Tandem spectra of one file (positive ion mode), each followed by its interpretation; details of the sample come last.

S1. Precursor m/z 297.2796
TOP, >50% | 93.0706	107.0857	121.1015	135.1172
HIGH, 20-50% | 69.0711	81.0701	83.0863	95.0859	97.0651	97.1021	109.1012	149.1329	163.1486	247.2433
Likely formula C19H36O2 ([M+H]+, ion C19H37O2+). Class: Fatty Acyls. Confidence 0.82. Retention time: 8.1 min.
Peaks: 247.2433 C18H31+ loss of CH6O2 | 163.1486 C12H19+ loss of C7H18O2 | 149.1329 C11H17+ loss of C8H20O2 | 135.1172 C10H15+ loss of C9H22O2 | 121.1015 C9H13+ loss of C10H24O2 | 109.1012 C8H13+ loss of C11H24O2 | 107.0857 C8H11+ loss of C11H26O2 | 97.1021 C7H13+ | 97.0651 C6H9O+ | 95.0859 C7H11+ | 93.0706 C7H9+ | 83.0863 C6H11+ | 81.0701 C6H9+

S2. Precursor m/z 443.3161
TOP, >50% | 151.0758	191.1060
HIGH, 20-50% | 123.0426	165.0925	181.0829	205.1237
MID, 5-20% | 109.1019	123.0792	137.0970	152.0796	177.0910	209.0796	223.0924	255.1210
Best ion formula, uncertain: C28H43O4+. Retention time: 7.8 min.

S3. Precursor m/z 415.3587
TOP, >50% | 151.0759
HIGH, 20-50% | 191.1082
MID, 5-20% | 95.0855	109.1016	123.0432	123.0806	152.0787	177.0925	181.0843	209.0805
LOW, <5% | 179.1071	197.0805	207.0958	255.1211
Best ion formula, uncertain: C28H47O2+. Class: Prenol lipids. This scan alone may not settle the call. Confidence 0.86. Retention time: 8.6 min.
Peaks: 179.1071 C11H15O2+ | 177.0925 C11H13O2+ | 151.0759 C9H11O2+ | 109.1016 C8H13+ | 95.0855 C7H11+
Structure candidates for C28H46O2 [M+H]+, most likely first: CC(C)=CCCC(C)CCCC(C)CCCC1(C)CCc2cc(O)c(C)c(C)c2O1 0.23 | CC(C)=CCCC(C)CCCC(C)CCCC1(C)CCc2c(C)c(O)cc(C)c2O1 0.11 | something else 0.66

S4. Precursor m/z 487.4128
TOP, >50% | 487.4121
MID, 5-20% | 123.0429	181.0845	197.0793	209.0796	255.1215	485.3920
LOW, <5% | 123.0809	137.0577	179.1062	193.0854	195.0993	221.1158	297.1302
No formula scored well. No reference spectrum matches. Retention time: 9.3 min.

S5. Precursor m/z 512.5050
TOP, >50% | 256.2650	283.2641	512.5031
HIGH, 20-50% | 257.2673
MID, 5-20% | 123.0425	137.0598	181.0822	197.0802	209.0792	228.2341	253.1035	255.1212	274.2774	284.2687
Best ion formula, uncertain: C32H66NO3+. Confidence 0.65. Retention time: 9.1 min.
Peaks: 512.5031 C32H66NO3+ precursor | 283.2641 C18H35O2+ | 256.2650 C16H34NO+

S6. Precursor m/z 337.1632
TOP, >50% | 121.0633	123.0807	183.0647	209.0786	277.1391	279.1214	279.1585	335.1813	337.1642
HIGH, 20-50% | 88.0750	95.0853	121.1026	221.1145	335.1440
Best ion formula, uncertain: C16H26NaO6+. This spectrum alone may not be enough to confirm it. Confidence 0.60. Retention time: 9.7 min.
Peaks: 337.1642 C16H26NaO6+ precursor | 279.1585 C14H24NaO4+ loss of C2H2O2 | 279.1214 C13H20NaO5+ loss of C3H6O | 221.1145 C11H18NaO3+ loss of C5H8O3 | 209.0786 C9H14NaO4+ loss of C7H12O2 | 183.0647 C9H11O4+ loss of C7H15NaO2 | 121.0633 C6H10NaO+ | 95.0853 C7H11+

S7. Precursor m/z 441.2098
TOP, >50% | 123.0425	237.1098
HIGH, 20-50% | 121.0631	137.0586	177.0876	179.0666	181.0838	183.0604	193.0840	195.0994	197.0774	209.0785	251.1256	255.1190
Likely formula C20H34O9 ([M+Na]+, ion C20H34NaO9+). This scan alone may not settle the call. Confidence 0.81. Retention time: 10.0 min.
Peaks: 251.1256 C12H20NaO4+ loss of C8H14O5 | 237.1098 C11H18NaO4+ | 209.0785 C9H14NaO4+ | 195.0994 C9H16NaO3+ | 193.0840 C9H14NaO3+ | 181.0838 C8H14NaO3+ | 137.0586 C6H10NaO2+ | 123.0425 C5H8NaO2+ | 121.0631 C6H10NaO+

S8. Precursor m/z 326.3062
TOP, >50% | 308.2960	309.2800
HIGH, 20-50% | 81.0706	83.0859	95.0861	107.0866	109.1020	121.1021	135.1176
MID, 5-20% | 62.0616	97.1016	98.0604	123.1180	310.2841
A weak lead: NAE 18:1, C20H39NO2, [M+H]+. Confidence 0.50. Retention time: 7.7 min.
Peaks: 309.2800 C20H37O2+ loss of NH3 | 308.2960 C20H38NO+ loss of H2O | 135.1176 C10H15+ loss of C10H25NO2 | 123.1180 C9H15+ | 121.1021 C9H13+ | 109.1020 C8H13+ | 107.0866 C8H11+ | 98.0604 C5H8NO+ | 97.1016 C7H13+ | 95.0861 C7H11+ | 83.0859 C6H11+ | 81.0706 C6H9+

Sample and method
Organism or sample type: Mus musculus
Mass spectrometer: maXis
Preparation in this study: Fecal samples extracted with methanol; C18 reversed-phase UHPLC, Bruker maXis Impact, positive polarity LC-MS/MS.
Extract: methanol
Method: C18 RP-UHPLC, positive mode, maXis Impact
Material: feces
Study: SEED Mouse Fecal
